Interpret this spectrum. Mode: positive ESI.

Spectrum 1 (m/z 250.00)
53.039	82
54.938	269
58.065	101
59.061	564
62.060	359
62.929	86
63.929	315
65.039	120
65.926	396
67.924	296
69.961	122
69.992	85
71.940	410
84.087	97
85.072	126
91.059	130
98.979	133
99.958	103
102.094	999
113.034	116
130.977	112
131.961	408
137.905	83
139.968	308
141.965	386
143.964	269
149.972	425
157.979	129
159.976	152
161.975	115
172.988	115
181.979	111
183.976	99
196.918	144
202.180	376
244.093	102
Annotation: Likely inorganic or metal-containing ion. RT 6.3 min.

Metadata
Source given for the study: Air samples (PM2.5)
Mass spectrometer: Q Exactive HF-X
Extract: water (water-soluble organic compounds)
Material: PM2.5 air particulate
Title: MCOH LC-Orbitrap HRMS ESI+ WSOC Dataset
MassIVE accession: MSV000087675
